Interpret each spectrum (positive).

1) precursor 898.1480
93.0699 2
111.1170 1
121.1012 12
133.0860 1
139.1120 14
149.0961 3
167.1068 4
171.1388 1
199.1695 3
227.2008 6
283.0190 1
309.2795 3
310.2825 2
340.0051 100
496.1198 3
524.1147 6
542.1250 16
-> Low-mass fragments fit 139.1120 C9H15O+, 121.1012 C9H13+. RT 23.5 min.

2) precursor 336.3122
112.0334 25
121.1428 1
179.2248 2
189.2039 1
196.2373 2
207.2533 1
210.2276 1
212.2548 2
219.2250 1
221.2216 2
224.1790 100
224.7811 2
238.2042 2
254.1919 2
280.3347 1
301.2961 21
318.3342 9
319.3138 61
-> Ion formula C19H38N5+; adduct and structure open. A better scan would help confirm this. Some main peaks are unassigned, so the spectrum may be mixed. RT 23.7 min.

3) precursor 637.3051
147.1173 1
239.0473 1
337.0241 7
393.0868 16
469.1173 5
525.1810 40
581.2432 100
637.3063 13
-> Best ion formula, uncertain: C33H51O8P2+. This ion alone may not settle the call. Estimated probability 0.67. RT 23.8 min.
Annotated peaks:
337.0241 = C11H15O8P2+
393.0868 = C15H23O8P2+
469.1173 = C21H27O8P2+ (C12H24 lost)
525.1810 = C25H35O8P2+ (C8H16 lost)
581.2432 = C29H43O8P2+ (C4H8 lost)
637.3063 = precursor

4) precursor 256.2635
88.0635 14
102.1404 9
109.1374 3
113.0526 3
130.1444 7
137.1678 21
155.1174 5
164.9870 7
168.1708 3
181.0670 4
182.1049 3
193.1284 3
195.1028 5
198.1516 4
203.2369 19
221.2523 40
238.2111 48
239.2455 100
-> Best ion formula, uncertain: C16H34NO+. Some main peaks are unassigned, so the spectrum may be mixed. RT 23.8 min.

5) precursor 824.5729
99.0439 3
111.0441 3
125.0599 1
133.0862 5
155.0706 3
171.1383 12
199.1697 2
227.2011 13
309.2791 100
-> Best ion formula, uncertain: C42H82NO14+. Estimated probability 0.70. RT 23.9 min.
Annotated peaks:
133.0862 = C6H13O3+
171.1383 = C10H19O2+
227.2011 = C14H27O2+
309.2791 = C20H37O2+
Candidates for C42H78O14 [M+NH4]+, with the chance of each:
CCCCCCCCC=CCCCCCCCC(=O)OCCOCCOCCOCCOCCOCCOCCOCCOCCOC(=O)CCCCC(=O)O (in silico) (0.16)
not listed (0.84)

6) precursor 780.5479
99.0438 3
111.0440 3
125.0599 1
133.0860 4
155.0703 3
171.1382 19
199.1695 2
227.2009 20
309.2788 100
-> Likely formula C40H74O13 ([M+NH4]+, ion C40H78NO13+). Estimated probability 0.83. RT 24.1 min.
Annotated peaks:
171.1382 = C10H19O2+
227.2009 = C14H27O2+
309.2788 = C20H37O2+
Candidates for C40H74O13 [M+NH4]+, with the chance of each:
CCCCCCCCC=CCCCCCCCC(=O)OCCOCCOCCOCCOCCOCCOCCOCCOC(=O)CCCCC(=O)O (in silico) (0.19)
not listed (0.81)

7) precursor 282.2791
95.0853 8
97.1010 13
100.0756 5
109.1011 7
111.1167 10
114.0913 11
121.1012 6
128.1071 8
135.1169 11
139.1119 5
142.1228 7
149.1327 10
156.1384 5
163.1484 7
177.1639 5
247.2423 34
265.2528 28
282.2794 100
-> A weak lead: FA 18:1 amide, C18H35NO, [M+H]+. Estimated probability 0.61. RT 24.3 min.
Annotated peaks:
95.0853 = C7H11+ (C11H25NO lost)
97.1010 = C7H13+ (C11H23NO lost)
100.0756 = C5H10NO+ (C13H26 lost)
109.1011 = C8H13+ (C10H23NO lost)
111.1167 = C8H15+ (C10H21NO lost)
114.0913 = C6H12NO+ (C12H24 lost)
121.1012 = C9H13+ (C9H23NO lost)
128.1071 = C7H14NO+ (C11H22 lost)
135.1169 = C10H15+ (C8H21NO lost)
139.1119 = C9H15O+ (C9H21N lost)
142.1228 = C8H16NO+ (C10H20 lost)
149.1327 = C11H17+ (C7H19NO lost)
156.1384 = C9H18NO+ (C9H18 lost)
247.2423 = C18H31+ (H2O + NH3 lost)
265.2528 = C18H33O+ (NH3 lost)
282.2794 = precursor

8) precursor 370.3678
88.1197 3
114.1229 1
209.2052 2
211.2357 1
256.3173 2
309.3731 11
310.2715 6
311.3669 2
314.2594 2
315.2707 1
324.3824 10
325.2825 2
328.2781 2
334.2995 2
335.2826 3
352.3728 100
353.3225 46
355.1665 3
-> Best ion formula, uncertain: C23H48NO2+. A better scan would help confirm this. Some main peaks are unassigned, so the spectrum may be mixed. RT 24.3 min.

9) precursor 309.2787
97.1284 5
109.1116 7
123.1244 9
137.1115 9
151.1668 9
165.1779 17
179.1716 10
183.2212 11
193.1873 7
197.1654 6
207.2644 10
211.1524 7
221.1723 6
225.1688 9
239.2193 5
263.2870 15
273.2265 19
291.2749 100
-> Best ion formula, uncertain: C20H37O2+. Some main peaks are unassigned, so the spectrum may be mixed. RT 24.4 min.

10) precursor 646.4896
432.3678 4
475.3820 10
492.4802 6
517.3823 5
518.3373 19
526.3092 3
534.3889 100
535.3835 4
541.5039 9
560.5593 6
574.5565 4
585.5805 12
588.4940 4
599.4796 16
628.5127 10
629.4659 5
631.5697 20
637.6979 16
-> Unassigned. RT 24.5 min.

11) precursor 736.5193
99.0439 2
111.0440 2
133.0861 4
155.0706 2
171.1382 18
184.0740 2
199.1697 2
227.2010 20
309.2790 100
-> Likely formula C38H70O12 ([M+NH4]+, ion C38H74NO12+). Estimated probability 0.76. RT 24.5 min.
Annotated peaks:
171.1382 = C10H19O2+
227.2010 = C14H27O2+
309.2790 = C20H37O2+
Candidates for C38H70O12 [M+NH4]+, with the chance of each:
CCCCCCCCC=CCCCCCCCC(=O)OCCOCCOCCOCCOCCOCCOCCOC(=O)CCCCC(=O)O (in silico) (0.20)
not listed (0.80)

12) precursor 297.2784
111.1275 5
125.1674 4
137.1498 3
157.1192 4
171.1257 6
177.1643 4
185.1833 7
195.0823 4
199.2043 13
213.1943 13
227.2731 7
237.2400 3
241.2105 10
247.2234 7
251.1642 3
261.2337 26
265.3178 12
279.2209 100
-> Ion formula C19H37O2+; adduct and structure open. A better scan would help confirm this. Some main peaks are unassigned, so the spectrum may be mixed. RT 24.7 min.

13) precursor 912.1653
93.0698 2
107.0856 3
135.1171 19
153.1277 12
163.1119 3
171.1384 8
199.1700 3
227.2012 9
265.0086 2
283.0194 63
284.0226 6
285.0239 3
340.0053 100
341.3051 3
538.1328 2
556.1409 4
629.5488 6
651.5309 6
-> Tentatively 3-Hydroxy-3-methylglutaryl-CoA, CC(O)(CC(=O)O)CC(=O)SCCNC(=O)CCNC(=O)C(O)C(C)(C)COP(=O)(O)OP(=O)(O)OCC1OC(n2cnc3c(N)ncnc32)C(O)C1OP(=O)(O)O or a related isomer (C27H44N7O20P3S, [M+H]+). A better scan would help confirm this. Estimated probability 0.56. RT 24.8 min.
Annotated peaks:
135.1171 = C10H15+
153.1277 = C10H17O+
171.1384 = C10H19O2+
227.2012 = C14H27O2+
Candidates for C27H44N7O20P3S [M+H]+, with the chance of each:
3-Hydroxy-3-methylglutaryl-CoA, CC(O)(CC(=O)O)CC(=O)SCCNC(=O)CCNC(=O)C(O)C(C)(C)COP(=O)(O)OP(=O)(O)OCC1OC(n2cnc3c(N)ncnc32)C(O)C1OP(=O)(O)O (0.24)
3-Hydroxyadipyl-CoA, CC(C)(COP(=O)(O)OP(=O)(O)OCC1OC(n2cnc3c(N)ncnc32)C(O)C1OP(=O)(O)O)C(O)C(=O)NCCC(=O)NCCSC(=O)CC(O)CCC(=O)O (0.04)
not listed (0.72)

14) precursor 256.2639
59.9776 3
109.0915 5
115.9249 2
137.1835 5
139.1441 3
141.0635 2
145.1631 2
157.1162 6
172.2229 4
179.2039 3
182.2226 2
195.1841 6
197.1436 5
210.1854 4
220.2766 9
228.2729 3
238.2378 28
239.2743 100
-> Best ion formula, uncertain: C16H34NO+. A better scan would help confirm this. Some main peaks are unassigned, so the spectrum may be mixed. RT 24.9 min.

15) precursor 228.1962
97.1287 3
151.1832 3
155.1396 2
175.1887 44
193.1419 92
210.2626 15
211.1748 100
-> Best ion formula, uncertain: C13H26NO2+. A better scan would help confirm this. Some main peaks are unassigned, so the spectrum may be mixed. RT 24.9 min.

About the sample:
Species: Homo sapiens
MS platform: LTQ Orbitrap Velos
Extract: MPLEx chloroform phase (lipids)
Time: 0 h
Method: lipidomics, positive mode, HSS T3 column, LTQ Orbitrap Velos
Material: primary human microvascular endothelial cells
Treatment: mock infection
Title: Primary human microvascular endothelial cells lipidome response to an icMERS (GNPS)
MassIVE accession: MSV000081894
